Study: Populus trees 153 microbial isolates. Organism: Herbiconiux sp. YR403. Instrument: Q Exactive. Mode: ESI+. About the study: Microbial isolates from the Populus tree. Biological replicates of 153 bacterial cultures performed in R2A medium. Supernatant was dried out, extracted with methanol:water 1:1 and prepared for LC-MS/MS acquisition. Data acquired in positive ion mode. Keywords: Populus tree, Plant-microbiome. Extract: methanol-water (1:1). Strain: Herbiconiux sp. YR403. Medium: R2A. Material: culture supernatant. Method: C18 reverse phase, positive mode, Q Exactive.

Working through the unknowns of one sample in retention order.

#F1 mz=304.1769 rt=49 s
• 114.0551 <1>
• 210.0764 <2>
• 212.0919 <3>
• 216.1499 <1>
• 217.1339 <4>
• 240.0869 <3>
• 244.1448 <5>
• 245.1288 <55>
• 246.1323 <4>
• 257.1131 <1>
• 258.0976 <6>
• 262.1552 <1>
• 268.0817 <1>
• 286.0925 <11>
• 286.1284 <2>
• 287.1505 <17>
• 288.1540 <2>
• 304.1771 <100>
[M+H]+ of C15H21N5O2; a weak lead is N=C(N)NCCCC1NC(=O)C(Cc2ccccc2)NC1=O or something close to it. This scan alone may not settle the call.
Ranked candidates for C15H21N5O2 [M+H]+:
N=C(N)NCCCC1NC(=O)C(Cc2ccccc2)NC1=O: 60%
none of these: 40%
Peaks:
m/z 217.1339 C13H17N2O+ loss of C2H5N3O
m/z 244.1448 C14H18N3O+ loss of CH4N2O
m/z 245.1288 C14H17N2O2+ loss of CH5N3
m/z 287.1505 C15H19N4O2+ loss of NH3
m/z 304.1771 C15H22N5O2+ (precursor)

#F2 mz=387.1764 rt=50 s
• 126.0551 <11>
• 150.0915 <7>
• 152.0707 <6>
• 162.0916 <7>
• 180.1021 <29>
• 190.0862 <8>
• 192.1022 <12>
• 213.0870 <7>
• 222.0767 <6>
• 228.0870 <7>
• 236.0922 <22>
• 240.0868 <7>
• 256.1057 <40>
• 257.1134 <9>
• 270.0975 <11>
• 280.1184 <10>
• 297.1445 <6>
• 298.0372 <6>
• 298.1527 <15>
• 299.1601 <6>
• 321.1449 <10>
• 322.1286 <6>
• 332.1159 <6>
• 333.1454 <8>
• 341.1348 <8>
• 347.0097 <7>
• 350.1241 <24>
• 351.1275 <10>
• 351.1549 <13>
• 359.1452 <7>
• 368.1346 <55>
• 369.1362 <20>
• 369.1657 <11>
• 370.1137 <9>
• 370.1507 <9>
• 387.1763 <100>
Losses from the precursor: NH3 to 370.1507, H2O to 369.1657, 2 H2O to 351.1549, 3 H2O to 333.1454. Ranked ion formulas (unconfirmed): C17H27N2O8+ (71% of fragment height). The first would be C17H26N2O8 as [M+H]+. If C17H27N2O8+: assigned ions: 370.1507 C17H24NO8+, 369.1657 C17H25N2O7+, 359.1452 C15H23N2O8+, 351.1549 C17H23N2O6+, 341.1348 C15H21N2O7+, 333.1454 C17H21N2O5+, 322.1286 C16H20NO6+, 321.1449 C16H21N2O5+, 299.1601 C14H23N2O5+, 297.1445 C14H21N2O5+, 280.1184 C14H18NO5+, 270.0975 C12H16NO6+, 257.1134 C11H17N2O5+, 240.0868 C11H14NO5+, 236.0922 C12H14NO4+, 228.0870 C10H14NO5+, 222.0767 C11H12NO4+, 213.0870 C9H13N2O4+, 192.1022 C11H14NO2+, 190.0862 C11H12NO2+, 180.1021 C10H14NO2+, 162.0916 C10H12NO+, 152.0707 C8H10NO2+, 150.0915 C9H12NO+. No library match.

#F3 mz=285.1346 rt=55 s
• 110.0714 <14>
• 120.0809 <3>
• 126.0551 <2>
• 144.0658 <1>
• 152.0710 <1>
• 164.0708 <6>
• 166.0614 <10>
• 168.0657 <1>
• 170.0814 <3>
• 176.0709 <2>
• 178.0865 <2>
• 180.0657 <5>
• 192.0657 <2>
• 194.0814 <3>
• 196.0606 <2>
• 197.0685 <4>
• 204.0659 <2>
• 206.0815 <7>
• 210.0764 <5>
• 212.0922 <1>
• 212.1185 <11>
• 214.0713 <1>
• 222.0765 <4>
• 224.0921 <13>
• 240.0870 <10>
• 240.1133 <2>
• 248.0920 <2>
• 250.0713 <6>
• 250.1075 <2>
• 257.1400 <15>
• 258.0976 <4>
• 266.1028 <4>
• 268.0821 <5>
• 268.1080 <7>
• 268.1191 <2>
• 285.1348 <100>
Likely formula C15H16N4O2 ([M+H]+, ion C15H17N4O2+).

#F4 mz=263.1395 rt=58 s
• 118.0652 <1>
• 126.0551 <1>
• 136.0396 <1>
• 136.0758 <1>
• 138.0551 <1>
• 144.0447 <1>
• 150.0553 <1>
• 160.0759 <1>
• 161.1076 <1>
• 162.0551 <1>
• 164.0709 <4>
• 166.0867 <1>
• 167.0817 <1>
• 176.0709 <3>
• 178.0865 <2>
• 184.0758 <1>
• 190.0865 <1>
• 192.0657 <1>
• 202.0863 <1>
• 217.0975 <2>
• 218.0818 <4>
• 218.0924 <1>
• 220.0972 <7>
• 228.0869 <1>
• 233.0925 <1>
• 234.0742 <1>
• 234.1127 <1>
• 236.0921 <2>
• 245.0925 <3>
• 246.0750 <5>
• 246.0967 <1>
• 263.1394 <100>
Likely formula C14H18N2O3 ([M+H]+, ion C14H19N2O3+).
Peaks:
m/z 118.0652 C8H8N+
m/z 136.0396 C7H6NO2+
m/z 136.0758 C8H10NO+
m/z 138.0551 C7H8NO2+
m/z 144.0447 C9H6NO+
m/z 150.0553 C8H8NO2+
m/z 160.0759 C10H10NO+
m/z 161.1076 C10H13N2+
m/z 162.0551 C9H8NO2+
m/z 164.0709 C9H10NO2+ loss of C5H9NO
m/z 166.0867 C9H12NO2+ loss of C5H7NO
m/z 167.0817 C8H11N2O2+ loss of C6H8O
m/z 176.0709 C10H10NO2+ loss of C4H9NO
m/z 178.0865 C10H12NO2+ loss of C4H7NO
m/z 184.0758 C12H10NO+ loss of C2H9NO2
m/z 190.0865 C11H12NO2+ loss of C3H7NO
m/z 192.0657 C10H10NO3+ loss of C4H9N
m/z 202.0863 C12H12NO2+ loss of C2H7NO
m/z 217.0975 C12H13N2O2+ loss of C2H6O
m/z 218.0818 C12H12NO3+ loss of C2H7N
m/z 220.0972 C12H14NO3+ loss of C2H5N
m/z 233.0925 C12H13N2O3+ loss of C2H6
m/z 234.1127 C13H16NO3+ loss of CH3N
m/z 263.1394 C14H19N2O3+ (precursor)

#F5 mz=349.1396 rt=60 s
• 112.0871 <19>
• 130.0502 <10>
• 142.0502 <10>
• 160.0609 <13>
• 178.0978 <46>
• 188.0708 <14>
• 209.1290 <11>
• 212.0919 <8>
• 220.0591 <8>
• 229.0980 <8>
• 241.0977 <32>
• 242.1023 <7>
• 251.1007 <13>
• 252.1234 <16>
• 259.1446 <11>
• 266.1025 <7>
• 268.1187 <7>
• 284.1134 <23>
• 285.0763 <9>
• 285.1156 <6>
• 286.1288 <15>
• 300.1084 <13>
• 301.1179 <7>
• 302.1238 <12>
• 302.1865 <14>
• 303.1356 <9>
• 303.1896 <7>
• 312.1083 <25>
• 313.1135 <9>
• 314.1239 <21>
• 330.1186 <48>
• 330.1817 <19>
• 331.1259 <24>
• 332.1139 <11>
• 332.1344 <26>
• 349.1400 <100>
Composition C17H21N2O6+; not identified further. This scan alone may not settle the call.

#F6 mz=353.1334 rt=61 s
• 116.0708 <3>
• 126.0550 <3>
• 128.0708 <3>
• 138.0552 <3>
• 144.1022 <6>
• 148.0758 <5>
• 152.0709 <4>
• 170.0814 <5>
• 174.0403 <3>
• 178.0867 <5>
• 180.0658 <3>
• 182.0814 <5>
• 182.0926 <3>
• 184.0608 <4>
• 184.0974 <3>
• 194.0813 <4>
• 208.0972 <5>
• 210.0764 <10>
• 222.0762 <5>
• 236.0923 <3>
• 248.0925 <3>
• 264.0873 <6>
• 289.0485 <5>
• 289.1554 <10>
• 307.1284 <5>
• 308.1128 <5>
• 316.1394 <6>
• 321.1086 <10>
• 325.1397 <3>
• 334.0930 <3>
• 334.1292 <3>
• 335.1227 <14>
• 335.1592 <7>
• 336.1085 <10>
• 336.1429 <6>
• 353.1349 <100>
Losses from the precursor: H2O to 335.1227, CO to 325.1397, CH3NO to 308.1128, CH2O2 to 307.1284. Ranked ion formulas (unconfirmed): C16H21N2O7+ (81% of fragment height). The first would be C16H20N2O7 as [M+H]+. If C16H21N2O7+: assigned ions: 336.1085 C16H18NO7+, 335.1227 C16H19N2O6+, 325.1397 C15H21N2O6+, 321.1086 C15H17N2O6+, 308.1128 C15H18NO6+, 307.1284 C15H19N2O5+, 264.0873 C13H14NO5+, 248.0925 C13H14NO4+, 236.0923 C12H14NO4+, 222.0762 C11H12NO4+, 210.0764 C10H12NO4+, 208.0972 C11H14NO3+, 194.0813 C10H12NO3+, 184.0974 C9H14NO3+, 184.0608 C8H10NO4+, 182.0814 C9H12NO3+, 180.0658 C9H10NO3+, 178.0867 C10H12NO2+, 174.0403 C6H8NO5+, 170.0814 C8H12NO3+, 152.0709 C8H10NO2+, 148.0758 C9H10NO+, 144.1022 C7H14NO2+, 138.0552 C7H8NO2+, 128.0708 C6H10NO2+, 116.0708 C5H10NO2+. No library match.

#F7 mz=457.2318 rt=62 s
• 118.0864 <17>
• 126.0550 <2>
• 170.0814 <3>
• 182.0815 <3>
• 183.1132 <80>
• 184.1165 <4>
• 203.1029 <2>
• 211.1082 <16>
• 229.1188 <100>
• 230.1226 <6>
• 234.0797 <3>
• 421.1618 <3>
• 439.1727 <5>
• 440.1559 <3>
Tentative composition C20H33N4O8+.
Peaks:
m/z 118.0864 C5H12NO2+
m/z 183.1132 C9H15N2O2+
m/z 211.1082 C10H15N2O3+
m/z 229.1188 C10H17N2O4+

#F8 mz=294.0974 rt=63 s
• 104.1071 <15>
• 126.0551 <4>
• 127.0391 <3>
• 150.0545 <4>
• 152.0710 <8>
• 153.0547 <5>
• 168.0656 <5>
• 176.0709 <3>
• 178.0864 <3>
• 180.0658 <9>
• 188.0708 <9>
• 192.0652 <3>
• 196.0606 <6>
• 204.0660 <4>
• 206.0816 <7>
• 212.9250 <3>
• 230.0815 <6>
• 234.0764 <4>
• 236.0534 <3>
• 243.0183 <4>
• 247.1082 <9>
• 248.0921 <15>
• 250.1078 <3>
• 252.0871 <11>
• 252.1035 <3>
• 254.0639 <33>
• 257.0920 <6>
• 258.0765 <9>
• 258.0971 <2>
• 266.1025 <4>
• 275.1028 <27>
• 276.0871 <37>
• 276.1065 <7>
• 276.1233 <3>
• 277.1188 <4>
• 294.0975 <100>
Likely formula C14H15NO6 ([M+H]+, ion C14H16NO6+).
Peaks:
m/z 127.0391 C6H7O3+
m/z 150.0545 C8H8NO2+
m/z 152.0710 C8H10NO2+
m/z 153.0547 C8H9O3+
m/z 168.0656 C8H10NO3+
m/z 176.0709 C10H10NO2+
m/z 178.0864 C10H12NO2+
m/z 180.0658 C9H10NO3+
m/z 188.0708 C11H10NO2+
m/z 192.0652 C10H10NO3+
m/z 196.0606 C9H10NO4+ loss of C5H6O2
m/z 204.0660 C11H10NO3+ loss of C3H6O3
m/z 206.0816 C11H12NO3+ loss of C3H4O3
m/z 230.0815 C13H12NO3+ loss of CH2O2 + H2O
m/z 234.0764 C12H12NO4+ loss of C2H4O2
m/z 248.0921 C13H14NO4+ loss of CH2O2
m/z 250.1078 C13H16NO4+ loss of CO2
m/z 252.0871 C12H14NO5+ loss of C2H2O
m/z 258.0765 C14H12NO4+ loss of 2 H2O
m/z 266.1025 C13H16NO5+ loss of CO
m/z 276.0871 C14H14NO5+ loss of H2O
m/z 294.0975 C14H16NO6+ (precursor)

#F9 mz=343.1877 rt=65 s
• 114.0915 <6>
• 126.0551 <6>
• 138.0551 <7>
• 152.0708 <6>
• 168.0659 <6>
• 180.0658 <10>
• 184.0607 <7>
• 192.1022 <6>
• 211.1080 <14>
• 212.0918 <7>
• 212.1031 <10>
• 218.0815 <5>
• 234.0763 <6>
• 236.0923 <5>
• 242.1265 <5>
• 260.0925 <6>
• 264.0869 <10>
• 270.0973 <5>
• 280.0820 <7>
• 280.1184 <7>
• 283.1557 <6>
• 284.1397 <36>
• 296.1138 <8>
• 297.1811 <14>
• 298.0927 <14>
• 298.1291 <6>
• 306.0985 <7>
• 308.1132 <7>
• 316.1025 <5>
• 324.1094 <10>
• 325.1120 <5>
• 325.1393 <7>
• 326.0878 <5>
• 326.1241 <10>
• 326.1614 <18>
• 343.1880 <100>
Composition C17H23N6O2+; not identified further. This scan alone may not settle the call.

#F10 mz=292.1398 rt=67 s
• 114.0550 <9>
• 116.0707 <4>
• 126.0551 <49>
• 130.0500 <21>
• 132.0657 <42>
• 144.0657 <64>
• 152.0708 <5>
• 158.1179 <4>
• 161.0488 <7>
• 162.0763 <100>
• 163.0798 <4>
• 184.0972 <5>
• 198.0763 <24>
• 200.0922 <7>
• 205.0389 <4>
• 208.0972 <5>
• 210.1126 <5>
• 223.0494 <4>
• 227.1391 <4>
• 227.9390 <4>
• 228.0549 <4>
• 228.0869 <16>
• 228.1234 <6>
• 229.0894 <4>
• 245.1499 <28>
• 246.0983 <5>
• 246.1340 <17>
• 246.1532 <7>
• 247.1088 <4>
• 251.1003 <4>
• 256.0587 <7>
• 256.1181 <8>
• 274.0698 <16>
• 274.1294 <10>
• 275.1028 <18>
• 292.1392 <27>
Likely formula C12H21NO7 ([M+H]+, ion C12H22NO7+).
Ranked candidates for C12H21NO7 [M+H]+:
CC(C)(CO)C(O)C(=O)NCC(CCC(=O)O)C(=O)O: 19%
none of these: 81%
Peaks:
m/z 114.0550 C5H8NO2+
m/z 130.0500 C5H8NO3+
m/z 132.0657 C5H10NO3+
m/z 144.0657 C6H10NO3+
m/z 152.0708 C8H10NO2+
m/z 158.1179 C8H16NO2+
m/z 162.0763 C6H12NO4+
m/z 184.0972 C9H14NO3+
m/z 198.0763 C9H12NO4+ loss of C3H10O3
m/z 200.0922 C9H14NO4+ loss of C3H8O3
m/z 208.0972 C11H14NO3+ loss of CH8O4
m/z 210.1126 C11H16NO3+ loss of CH6O4
m/z 228.0869 C10H14NO5+ loss of C2H8O2
m/z 228.1234 C11H18NO4+ loss of CH2O2 + H2O
m/z 246.0983 C10H16NO6+ loss of C2H6O
m/z 246.1340 C11H20NO5+ loss of CH2O2
m/z 256.1181 C12H18NO5+ loss of 2 H2O
m/z 274.1294 C12H20NO6+ loss of H2O
m/z 292.1392 C12H22NO7+ (precursor)

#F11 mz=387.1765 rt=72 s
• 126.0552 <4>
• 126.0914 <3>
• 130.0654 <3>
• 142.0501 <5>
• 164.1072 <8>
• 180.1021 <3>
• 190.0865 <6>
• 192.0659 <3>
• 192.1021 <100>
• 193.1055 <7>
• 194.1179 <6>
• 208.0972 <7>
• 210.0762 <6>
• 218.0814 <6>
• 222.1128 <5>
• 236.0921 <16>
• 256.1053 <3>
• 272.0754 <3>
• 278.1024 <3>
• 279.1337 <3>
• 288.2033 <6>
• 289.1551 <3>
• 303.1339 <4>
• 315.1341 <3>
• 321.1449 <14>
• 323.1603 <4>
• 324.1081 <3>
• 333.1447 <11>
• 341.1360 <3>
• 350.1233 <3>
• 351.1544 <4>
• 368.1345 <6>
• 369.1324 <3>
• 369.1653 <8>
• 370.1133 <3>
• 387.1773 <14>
Losses from the precursor: 3 H2O to 333.1447. Ranked ion formulas (unconfirmed): C17H27N2O8+ (83% of fragment height). The first would be C17H26N2O8 as [M+H]+. If C17H27N2O8+: peaks explained: 369.1653 C17H25N2O7+, 333.1447 C17H21N2O5+, 321.1449 C16H21N2O5+, 303.1339 C16H19N2O4+, 236.0921 C12H14NO4+, 222.1128 C12H16NO3+, 210.0762 C10H12NO4+, 208.0972 C11H14NO3+, 194.1179 C11H16NO2+, 192.1021 C11H14NO2+, 190.0865 C11H12NO2+, 164.1072 C10H14NO+, 142.0501 C6H8NO3+. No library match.

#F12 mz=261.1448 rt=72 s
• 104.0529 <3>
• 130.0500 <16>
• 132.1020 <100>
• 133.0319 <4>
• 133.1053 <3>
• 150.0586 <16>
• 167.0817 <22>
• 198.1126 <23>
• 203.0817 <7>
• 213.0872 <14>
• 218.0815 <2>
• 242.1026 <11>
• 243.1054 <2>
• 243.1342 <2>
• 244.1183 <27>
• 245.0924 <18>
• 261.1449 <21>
Likely gamma-Glutamylleucine, CC(C)CC(NC(=O)CCC(N)C(=O)O)C(=O)O or a close isomer (C11H20N2O5, [M+H]+). Likely class: Carboxylic acids and derivatives.
Ranked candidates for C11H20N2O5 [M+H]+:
gamma-Glutamylleucine, CC(C)CC(NC(=O)CCC(N)C(=O)O)C(=O)O: 28%
gamma-Glu-Ile, CCC(C)C(NC(=O)CCC(N)C(=O)O)C(=O)O: 9%
none of these: 63%
Peaks:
m/z 130.0500 C5H8NO3+
m/z 132.1020 C6H14NO2+
m/z 167.0817 C8H11N2O2+ loss of C3H10O3
m/z 198.1126 C10H16NO3+ loss of CH5NO2
m/z 213.0872 C9H13N2O4+ loss of C2H8O
m/z 244.1183 C11H18NO5+ loss of NH3
m/z 261.1449 C11H21N2O5+ (precursor)

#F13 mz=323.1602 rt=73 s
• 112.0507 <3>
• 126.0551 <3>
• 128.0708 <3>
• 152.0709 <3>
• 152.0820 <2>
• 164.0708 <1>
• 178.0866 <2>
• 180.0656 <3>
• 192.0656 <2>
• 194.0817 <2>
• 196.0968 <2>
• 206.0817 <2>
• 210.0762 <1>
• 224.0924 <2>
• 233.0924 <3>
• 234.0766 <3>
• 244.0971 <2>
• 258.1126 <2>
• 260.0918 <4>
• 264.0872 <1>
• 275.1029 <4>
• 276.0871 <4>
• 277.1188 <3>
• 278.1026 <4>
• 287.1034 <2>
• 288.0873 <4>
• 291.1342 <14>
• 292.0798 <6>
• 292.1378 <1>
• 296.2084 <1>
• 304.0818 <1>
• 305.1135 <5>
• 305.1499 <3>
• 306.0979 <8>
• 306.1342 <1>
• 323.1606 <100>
Losses from the precursor: H2O to 305.1499, CH4O to 291.1342, C2H7N to 278.1026, C2H6O to 277.1188. By mass alone: 152.0820 C7H10N3O+, 152.0709 C8H10NO2+, 128.0708 C6H10NO2+, 112.0507 C4H6N3O+. No confident formula. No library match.

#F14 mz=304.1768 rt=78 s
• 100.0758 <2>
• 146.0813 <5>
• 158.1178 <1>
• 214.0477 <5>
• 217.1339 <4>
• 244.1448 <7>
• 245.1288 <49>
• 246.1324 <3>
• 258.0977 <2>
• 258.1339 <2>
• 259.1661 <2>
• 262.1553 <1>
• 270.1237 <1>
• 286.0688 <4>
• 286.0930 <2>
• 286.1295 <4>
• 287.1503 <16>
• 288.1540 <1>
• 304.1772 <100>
[M+H]+ of C15H21N5O2; a weak lead is N=C(N)NCCCC1NC(=O)C(Cc2ccccc2)NC1=O or something close to it. Likely class: Carboxylic acids and derivatives.
Ranked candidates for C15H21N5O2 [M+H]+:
N=C(N)NCCCC1NC(=O)C(Cc2ccccc2)NC1=O: 64%
none of these: 36%
Peaks:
m/z 100.0758 C5H10NO+
m/z 217.1339 C13H17N2O+ loss of C2H5N3O
m/z 244.1448 C14H18N3O+ loss of CH4N2O
m/z 245.1288 C14H17N2O2+ loss of CH5N3
m/z 287.1503 C15H19N4O2+ loss of NH3
m/z 304.1772 C15H22N5O2+ (precursor)

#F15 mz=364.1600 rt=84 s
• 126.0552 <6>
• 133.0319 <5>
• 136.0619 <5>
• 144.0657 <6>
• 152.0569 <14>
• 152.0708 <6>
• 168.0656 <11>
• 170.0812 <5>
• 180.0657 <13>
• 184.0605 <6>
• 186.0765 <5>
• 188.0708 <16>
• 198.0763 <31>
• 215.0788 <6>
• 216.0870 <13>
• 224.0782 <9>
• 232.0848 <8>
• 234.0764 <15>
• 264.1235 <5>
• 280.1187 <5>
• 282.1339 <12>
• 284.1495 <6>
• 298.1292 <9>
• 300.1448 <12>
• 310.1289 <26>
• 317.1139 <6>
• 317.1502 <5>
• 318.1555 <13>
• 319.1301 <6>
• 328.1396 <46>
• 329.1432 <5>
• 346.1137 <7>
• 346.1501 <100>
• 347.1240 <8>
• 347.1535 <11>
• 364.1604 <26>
Tentative composition C15H26NO9+. Another ion of the same compound would help confirm this.
Peaks:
m/z 144.0657 C6H10NO3+
m/z 152.0708 C8H10NO2+
m/z 168.0656 C8H10NO3+
m/z 170.0812 C8H12NO3+
m/z 180.0657 C9H10NO3+
m/z 184.0605 C8H10NO4+
m/z 186.0765 C8H12NO4+
m/z 188.0708 C11H10NO2+
m/z 198.0763 C9H12NO4+
m/z 216.0870 C9H14NO5+
m/z 234.0764 C12H12NO4+
m/z 264.1235 C14H18NO4+
m/z 280.1187 C14H18NO5+ loss of CH8O4
m/z 282.1339 C14H20NO5+ loss of CH6O4
m/z 284.1495 C14H22NO5+ loss of CH4O4
m/z 298.1292 C14H20NO6+ loss of CH6O3
m/z 300.1448 C14H22NO6+ loss of CH2O2 + H2O
m/z 310.1289 C15H20NO6+ loss of 3 H2O
m/z 318.1555 C14H24NO7+ loss of CH2O2
m/z 328.1396 C15H22NO7+ loss of 2 H2O
m/z 346.1501 C15H24NO8+ loss of H2O
m/z 364.1604 C15H26NO9+ (precursor)

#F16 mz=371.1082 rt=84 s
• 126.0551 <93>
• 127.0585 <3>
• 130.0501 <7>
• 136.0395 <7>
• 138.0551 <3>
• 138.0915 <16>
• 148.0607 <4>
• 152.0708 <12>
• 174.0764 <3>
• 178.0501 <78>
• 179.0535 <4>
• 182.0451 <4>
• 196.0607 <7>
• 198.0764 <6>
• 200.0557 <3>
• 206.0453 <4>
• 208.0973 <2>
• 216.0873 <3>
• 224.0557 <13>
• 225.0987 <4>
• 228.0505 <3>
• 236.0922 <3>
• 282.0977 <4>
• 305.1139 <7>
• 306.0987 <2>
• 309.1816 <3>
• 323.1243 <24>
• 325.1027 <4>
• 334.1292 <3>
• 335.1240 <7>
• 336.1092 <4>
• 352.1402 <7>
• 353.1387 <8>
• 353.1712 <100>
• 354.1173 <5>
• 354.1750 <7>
Likely formula C15H18N2O9 ([M+H]+, ion C15H19N2O9+).
Peaks:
m/z 130.0501 C5H8NO3+
m/z 136.0395 C7H6NO2+
m/z 138.0915 C8H12NO+
m/z 152.0708 C8H10NO2+
m/z 178.0501 C9H8NO3+
m/z 182.0451 C8H8NO4+
m/z 196.0607 C9H10NO4+
m/z 198.0764 C9H12NO4+
m/z 224.0557 C10H10NO5+
